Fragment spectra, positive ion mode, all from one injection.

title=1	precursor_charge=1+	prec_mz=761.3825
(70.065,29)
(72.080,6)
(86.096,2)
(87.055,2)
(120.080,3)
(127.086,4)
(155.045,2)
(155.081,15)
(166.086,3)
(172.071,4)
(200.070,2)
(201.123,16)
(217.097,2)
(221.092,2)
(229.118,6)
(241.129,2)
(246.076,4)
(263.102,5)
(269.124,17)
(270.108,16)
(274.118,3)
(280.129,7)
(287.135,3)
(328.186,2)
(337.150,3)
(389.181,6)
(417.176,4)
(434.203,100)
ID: Likely formula C35H52N8O11 ([M+H]+, ion C35H53N8O11+). Likely class: Carboxylic acids and derivatives. Confidence 0.75. Retention 6.9 min. CE 35.
Peak formulas, by exact mass: 434.203: C20H28N5O6+; 280.129: C13H18N3O4+; 270.108: C11H16N3O5+; 269.124: C11H17N4O4+; 263.102: C13H15N2O4+; 229.118: C10H17N2O4+; 201.123: C9H17N2O3+; 155.081: C7H11N2O2+; 72.080: C4H10N+; 70.065: C4H8N+

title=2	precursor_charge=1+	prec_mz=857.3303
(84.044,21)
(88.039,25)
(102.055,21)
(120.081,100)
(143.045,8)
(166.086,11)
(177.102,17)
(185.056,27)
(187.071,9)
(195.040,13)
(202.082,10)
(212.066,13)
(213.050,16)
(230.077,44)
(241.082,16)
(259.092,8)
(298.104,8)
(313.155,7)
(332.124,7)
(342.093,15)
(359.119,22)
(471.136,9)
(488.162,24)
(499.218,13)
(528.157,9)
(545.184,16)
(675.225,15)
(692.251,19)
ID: Likely formula C38H48N8O15 ([M+H]+, ion C38H49N8O15+). Confidence 0.80. Retention 6.9 min. CE 35.
Peak formulas, by exact mass: 545.184: C24H33O14+; 313.155: C18H21N2O3+; 298.104: C13H12N7O2+; 212.066: C8H10N3O4+; 202.082: C7H12N3O4+; 195.040: C8H7N2O4+; 177.102: C10H13N2O+; 166.086: C9H12NO2+; 143.045: C5H7N2O3+; 120.081: C8H10N+; 102.055: C4H8NO2+; 88.039: C3H6NO2+; 84.044: C4H6NO+
Candidates for C38H48N8O15 [M+H]+, with the chance of each: NC(=O)CC(NC(=O)C(N)CC(=O)O)C(=O)NC(CCC(=O)O)C(=O)NC(CCC(=O)O)C(=O)NCC(=O)NC(Cc1ccccc1)C(=O)NC(Cc1ccccc1)C(=O)O (in silico) (0.19); none of these (0.81)

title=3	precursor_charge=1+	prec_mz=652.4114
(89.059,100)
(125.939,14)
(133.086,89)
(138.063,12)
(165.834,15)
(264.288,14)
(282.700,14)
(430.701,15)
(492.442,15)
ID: Likely HO-PEG14-OH, OCCOCCOCCOCCOCCOCCOCCOCCOCCOCCOCCOCCOCCOCCO (C28H58O15, [M+NH4]+). Likely class: Organooxygen compounds. Confidence 0.79. Retention 6.9 min. CE 35.
Peak formulas, by exact mass: 133.086: C6H13O3+ (*CCOCCOCCO); 89.059: C4H9O2+ (*CCOCCO)
Candidates for C28H58O15 [M+NH4]+, with the chance of each: HO-PEG14-OH, OCCOCCOCCOCCOCCOCCOCCOCCOCCOCCOCCOCCOCCOCCO (0.79); none of these (0.21)

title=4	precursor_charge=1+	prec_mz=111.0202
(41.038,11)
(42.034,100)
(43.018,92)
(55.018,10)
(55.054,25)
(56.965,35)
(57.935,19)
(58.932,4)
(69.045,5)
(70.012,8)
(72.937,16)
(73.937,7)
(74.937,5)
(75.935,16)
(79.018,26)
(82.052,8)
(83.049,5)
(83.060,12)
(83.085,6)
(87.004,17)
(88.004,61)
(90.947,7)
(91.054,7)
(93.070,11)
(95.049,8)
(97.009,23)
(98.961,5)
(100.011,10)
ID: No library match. Formula: undetermined. Small ions: 55.018 C3H3O+, 43.018 C2H3O+. The spectrum may be mixed. Retention 6.9 min. CE 35.

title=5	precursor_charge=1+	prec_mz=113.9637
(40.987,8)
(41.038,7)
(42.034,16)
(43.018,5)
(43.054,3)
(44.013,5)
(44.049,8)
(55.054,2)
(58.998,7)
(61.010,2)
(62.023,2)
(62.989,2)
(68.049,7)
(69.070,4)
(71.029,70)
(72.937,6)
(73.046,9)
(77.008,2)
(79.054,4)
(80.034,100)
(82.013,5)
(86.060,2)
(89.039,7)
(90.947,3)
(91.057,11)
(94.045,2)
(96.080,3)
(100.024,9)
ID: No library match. Formula: undetermined. Retention 6.9 min. CE 35.

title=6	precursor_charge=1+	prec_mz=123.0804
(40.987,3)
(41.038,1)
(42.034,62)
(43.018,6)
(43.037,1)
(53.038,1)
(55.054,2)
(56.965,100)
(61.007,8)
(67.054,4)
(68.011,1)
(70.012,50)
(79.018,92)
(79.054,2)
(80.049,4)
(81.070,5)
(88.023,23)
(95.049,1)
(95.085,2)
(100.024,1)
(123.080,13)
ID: Likely formula C8H10O ([M+H]+, ion C8H11O+). Some main peaks are unassigned, so the spectrum may be mixed. The spectrum may be mixed. Retention 6.9 min. CE 35.

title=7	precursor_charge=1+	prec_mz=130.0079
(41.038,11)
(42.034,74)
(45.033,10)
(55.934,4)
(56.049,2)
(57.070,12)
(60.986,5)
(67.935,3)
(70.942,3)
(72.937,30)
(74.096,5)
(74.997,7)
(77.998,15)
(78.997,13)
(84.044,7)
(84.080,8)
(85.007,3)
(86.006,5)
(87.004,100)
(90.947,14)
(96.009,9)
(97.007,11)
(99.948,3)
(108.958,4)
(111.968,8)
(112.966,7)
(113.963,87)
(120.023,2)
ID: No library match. Formula: undetermined. Small ions: 42.034 C2H4N+. Retention 7.0 min. CE 35.

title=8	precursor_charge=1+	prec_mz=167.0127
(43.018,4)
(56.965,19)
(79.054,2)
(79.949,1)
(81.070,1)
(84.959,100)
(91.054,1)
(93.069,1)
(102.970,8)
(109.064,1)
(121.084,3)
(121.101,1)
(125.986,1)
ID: Reads as calcium adduct ion (CaC5H7N2O2+). Confidence 0.76. Retention 7.0 min. CE 35.

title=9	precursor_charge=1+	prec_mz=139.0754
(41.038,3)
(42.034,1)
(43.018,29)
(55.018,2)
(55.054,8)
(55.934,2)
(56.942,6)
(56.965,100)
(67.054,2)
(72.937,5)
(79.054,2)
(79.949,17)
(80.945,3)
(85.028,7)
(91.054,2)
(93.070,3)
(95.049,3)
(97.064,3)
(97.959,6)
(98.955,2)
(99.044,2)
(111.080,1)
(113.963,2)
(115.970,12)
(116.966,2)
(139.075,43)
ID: Tentative composition C8H11O2+. This spectrum alone may not be enough to confirm it. Some main peaks are unassigned, so the spectrum may be mixed. Retention 7.0 min. CE 35.

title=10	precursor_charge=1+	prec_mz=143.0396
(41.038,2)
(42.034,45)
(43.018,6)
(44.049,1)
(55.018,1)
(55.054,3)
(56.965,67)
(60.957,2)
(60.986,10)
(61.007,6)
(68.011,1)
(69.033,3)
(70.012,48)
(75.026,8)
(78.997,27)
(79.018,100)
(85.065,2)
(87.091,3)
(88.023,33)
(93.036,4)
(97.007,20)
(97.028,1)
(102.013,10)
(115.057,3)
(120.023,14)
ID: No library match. Formula: undetermined. Small ions: 42.034 C2H4N+. Retention 7.0 min. CE 35.

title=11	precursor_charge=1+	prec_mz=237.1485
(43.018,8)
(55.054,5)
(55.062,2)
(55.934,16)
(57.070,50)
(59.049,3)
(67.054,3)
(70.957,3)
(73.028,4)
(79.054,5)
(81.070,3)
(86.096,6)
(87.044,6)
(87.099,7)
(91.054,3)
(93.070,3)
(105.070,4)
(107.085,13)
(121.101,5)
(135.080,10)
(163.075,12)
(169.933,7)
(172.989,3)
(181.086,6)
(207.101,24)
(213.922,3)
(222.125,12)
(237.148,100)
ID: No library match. Formula: undetermined. Losses from the precursor: C4H8 to 181.086. Small ions: 135.080 C9H11O+, 121.101 C9H13+, 107.085 C8H11+, 105.070 C8H9+, 93.070 C7H9+, 91.054 C7H7+, 87.044 C4H7O2+, 86.096 C5H12N+, 81.070 C6H9+, 79.054 C6H7+, 73.028 C3H5O2+, 67.054 C5H7+, 59.049 C3H7O+, 57.070 C4H9+, 55.054 C4H7+, 43.018 C2H3O+. Retention 7.0 min. CE 35.

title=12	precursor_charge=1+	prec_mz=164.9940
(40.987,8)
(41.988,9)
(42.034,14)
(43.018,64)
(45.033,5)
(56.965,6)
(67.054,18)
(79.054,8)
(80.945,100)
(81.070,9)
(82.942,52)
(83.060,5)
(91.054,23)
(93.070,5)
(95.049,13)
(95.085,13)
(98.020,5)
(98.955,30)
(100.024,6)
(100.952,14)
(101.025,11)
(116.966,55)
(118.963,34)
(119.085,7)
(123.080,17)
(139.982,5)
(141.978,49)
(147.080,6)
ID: Reads as inorganic or metal-containing ion. Confidence 0.80. Retention 7.0 min. CE 35.

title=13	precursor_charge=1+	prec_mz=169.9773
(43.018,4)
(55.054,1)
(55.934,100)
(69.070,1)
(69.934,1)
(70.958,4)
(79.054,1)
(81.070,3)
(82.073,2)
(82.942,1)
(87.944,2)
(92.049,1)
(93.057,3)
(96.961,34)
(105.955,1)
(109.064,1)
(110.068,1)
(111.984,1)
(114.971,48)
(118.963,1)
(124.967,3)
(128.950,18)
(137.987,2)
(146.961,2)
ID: Reads as inorganic or metal-containing ion. Confidence 0.80. Retention 7.0 min. CE 35.

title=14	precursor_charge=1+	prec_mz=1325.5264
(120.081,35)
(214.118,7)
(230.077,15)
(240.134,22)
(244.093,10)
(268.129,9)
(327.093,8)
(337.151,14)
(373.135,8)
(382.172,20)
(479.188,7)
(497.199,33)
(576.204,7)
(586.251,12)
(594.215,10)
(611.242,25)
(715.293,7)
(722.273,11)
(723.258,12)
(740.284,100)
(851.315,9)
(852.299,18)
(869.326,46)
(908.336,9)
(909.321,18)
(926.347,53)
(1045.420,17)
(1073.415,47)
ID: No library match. Formula: undetermined. Small ions: 120.081 C8H10N+. Retention 7.0 min. CE 35.

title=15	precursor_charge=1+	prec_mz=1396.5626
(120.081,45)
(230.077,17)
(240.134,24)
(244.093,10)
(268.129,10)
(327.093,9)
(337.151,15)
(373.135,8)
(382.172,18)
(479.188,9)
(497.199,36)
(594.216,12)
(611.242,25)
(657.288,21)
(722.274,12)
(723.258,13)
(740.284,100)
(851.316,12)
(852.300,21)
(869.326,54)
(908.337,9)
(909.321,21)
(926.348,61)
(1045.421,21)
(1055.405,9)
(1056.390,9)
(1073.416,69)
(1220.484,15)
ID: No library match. Formula: undetermined. Small ions: 120.081 C8H10N+. Retention 7.1 min. CE 35.

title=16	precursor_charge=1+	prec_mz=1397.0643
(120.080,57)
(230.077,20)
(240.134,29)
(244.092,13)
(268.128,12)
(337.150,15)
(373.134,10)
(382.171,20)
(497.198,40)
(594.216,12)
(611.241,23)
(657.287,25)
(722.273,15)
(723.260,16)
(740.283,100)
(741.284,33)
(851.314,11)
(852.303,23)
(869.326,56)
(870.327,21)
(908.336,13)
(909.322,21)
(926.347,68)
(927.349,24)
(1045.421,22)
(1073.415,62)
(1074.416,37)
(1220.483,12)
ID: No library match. Formula: undetermined. Small ions: 120.080 C8H10N+. The spectrum may be mixed. Retention 7.1 min. CE 35.

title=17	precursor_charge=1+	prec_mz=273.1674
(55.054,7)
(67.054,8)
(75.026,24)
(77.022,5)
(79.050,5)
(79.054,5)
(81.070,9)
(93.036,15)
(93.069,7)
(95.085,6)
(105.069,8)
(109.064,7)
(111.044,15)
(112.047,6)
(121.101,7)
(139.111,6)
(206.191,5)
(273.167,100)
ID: Likely formula C12H26O5 ([M+Na]+, ion C12H26NaO5+). Likely class: Organooxygen compounds. This ion alone may not settle the call. Confidence 0.93. Retention 7.1 min. CE 35.
Peak formulas, by exact mass: 273.167: C12H26NaO5+ (precursor); 139.111: C9H15O+; 121.101: C9H13+; 111.044: C6H7O2+; 109.064: C7H9O+; 105.069: C8H9+; 95.085: C7H11+; 93.069: C7H9+; 81.070: C6H9+; 79.054: C6H7+; 77.022: C2H5O3+; 67.054: C5H7+; 55.054: C4H7+

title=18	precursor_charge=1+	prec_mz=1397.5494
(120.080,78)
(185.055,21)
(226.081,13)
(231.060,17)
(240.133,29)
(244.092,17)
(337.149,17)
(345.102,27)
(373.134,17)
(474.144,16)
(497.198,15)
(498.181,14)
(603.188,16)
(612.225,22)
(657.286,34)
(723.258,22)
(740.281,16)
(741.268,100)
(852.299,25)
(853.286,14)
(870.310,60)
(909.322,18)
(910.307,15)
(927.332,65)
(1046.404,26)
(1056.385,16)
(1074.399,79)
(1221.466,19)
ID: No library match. Formula: undetermined. Small ions: 120.080 C8H10N+. Retention 7.2 min. CE 35.

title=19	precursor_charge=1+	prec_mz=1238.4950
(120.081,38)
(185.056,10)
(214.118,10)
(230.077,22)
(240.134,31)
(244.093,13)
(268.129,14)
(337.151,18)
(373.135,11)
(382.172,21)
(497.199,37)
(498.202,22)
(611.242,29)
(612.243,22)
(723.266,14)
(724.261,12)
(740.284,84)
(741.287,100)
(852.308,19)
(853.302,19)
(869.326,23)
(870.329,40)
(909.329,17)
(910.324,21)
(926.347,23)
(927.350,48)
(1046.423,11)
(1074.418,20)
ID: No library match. Formula: undetermined. Small ions: 120.081 C8H10N+. Retention 7.2 min. CE 35.

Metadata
Organism or sample type: Homo sapiens
Instrument: Thermo Orbitrap Fusion Lumos Tribrid
Run details: method: reversed-phase positive; treatment: CD19 CAR T cell therapy; material: bone marrow serum; clinical group: leukemia, long-term responder to CD19 CAR T therapy; time: day 28 after CAR T infusion; outcome: Long-term responders
Title: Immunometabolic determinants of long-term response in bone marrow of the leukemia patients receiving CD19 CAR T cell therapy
